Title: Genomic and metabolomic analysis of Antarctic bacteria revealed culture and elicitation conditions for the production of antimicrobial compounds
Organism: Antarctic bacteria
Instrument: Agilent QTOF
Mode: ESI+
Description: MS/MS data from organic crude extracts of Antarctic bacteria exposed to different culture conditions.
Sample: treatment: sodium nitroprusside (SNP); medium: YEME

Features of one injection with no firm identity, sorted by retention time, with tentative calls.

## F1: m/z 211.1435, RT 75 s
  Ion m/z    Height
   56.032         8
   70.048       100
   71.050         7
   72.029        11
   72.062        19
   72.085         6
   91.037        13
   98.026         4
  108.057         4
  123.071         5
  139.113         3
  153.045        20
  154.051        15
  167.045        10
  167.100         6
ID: Ion formula probably C11H19N2O2+. This scan alone may not settle the call. Much of the strong signal is not assigned to this ion.

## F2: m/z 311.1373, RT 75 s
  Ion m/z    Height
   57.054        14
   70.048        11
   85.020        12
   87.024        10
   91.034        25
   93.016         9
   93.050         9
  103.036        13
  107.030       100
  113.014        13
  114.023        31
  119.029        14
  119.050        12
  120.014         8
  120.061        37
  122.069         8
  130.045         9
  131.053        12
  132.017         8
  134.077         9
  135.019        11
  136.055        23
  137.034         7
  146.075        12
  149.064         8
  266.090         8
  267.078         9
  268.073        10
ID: Ion formula C18H19N2O3+; adduct and structure open. This scan alone may not settle the call. Much of the strong signal is not assigned to this ion.

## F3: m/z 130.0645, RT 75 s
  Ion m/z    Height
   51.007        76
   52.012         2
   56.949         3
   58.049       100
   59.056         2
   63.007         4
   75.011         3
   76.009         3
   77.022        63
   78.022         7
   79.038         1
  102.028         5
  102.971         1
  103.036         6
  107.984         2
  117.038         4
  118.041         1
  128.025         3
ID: Ion formula C9H8N+; adduct and structure open. This scan alone may not settle the call. Much of the strong signal is not assigned to this ion.

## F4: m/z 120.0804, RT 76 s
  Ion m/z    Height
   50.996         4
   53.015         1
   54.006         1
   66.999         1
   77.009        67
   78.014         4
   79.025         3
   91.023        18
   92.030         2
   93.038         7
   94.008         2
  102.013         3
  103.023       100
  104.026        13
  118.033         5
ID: Ion formula probably C8H10N+. Much of the strong signal is not assigned to this ion.

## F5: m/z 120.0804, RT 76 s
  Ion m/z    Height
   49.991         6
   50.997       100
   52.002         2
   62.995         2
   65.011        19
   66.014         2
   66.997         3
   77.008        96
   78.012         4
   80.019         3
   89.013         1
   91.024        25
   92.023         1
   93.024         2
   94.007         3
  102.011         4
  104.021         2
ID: Ion formula probably C8H10N+. This scan alone may not settle the call. Much of the strong signal is not assigned to this ion.

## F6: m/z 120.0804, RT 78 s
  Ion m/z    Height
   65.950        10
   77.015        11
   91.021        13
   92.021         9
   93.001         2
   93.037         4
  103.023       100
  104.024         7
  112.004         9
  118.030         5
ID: Ion formula probably C8H10N+.

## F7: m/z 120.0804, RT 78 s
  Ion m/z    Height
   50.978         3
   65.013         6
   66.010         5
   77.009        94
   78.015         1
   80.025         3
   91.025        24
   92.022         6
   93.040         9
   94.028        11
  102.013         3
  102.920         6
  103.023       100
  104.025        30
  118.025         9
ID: Ion formula probably C8H10N+. Much of the strong signal is not assigned to this ion.

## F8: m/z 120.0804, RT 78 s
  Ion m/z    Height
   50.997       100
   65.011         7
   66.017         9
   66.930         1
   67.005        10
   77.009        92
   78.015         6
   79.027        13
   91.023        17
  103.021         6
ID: Ion formula probably C8H10N+. This scan alone may not settle the call. Much of the strong signal is not assigned to this ion.

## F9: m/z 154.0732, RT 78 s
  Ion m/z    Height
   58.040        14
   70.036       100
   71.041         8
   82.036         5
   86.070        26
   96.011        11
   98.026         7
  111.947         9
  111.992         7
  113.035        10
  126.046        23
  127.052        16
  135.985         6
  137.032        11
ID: Ion formula probably C5H8N5O+. This scan alone may not settle the call.

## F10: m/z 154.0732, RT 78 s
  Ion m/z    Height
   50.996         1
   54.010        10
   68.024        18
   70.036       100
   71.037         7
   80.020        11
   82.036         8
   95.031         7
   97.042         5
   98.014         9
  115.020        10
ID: Ion formula probably C5H8N5O+. This scan alone may not settle the call. Much of the strong signal is not assigned to this ion.

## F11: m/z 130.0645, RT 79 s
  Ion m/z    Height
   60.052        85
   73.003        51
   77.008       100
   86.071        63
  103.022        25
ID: Ion formula probably C9H8N+. This scan alone may not settle the call.

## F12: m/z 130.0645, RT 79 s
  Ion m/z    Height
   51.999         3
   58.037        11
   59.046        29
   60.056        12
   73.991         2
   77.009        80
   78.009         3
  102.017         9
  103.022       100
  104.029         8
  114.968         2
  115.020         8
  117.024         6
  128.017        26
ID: Ion formula probably C9H8N+. This scan alone may not settle the call.

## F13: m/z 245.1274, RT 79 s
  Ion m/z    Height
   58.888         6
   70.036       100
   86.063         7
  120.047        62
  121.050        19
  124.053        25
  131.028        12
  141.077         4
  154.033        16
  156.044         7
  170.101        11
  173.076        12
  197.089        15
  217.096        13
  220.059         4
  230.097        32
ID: Ion formula probably C14H17N2O2+. This scan alone may not settle the call.

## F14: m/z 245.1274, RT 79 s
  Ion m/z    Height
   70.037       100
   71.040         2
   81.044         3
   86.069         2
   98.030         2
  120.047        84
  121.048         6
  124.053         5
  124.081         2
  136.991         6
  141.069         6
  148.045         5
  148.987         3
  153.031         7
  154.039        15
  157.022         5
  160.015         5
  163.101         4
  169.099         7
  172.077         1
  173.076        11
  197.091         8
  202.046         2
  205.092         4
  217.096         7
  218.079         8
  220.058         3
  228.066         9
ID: Ion formula probably C14H17N2O2+. This scan alone may not settle the call. Much of the strong signal is not assigned to this ion.

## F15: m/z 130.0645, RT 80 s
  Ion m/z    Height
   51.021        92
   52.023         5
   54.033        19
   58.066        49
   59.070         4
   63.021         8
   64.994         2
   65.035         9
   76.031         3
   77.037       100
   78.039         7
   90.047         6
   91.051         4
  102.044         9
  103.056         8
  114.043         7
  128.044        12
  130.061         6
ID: Ion formula C9H8N+; adduct and structure open. This scan alone may not settle the call.
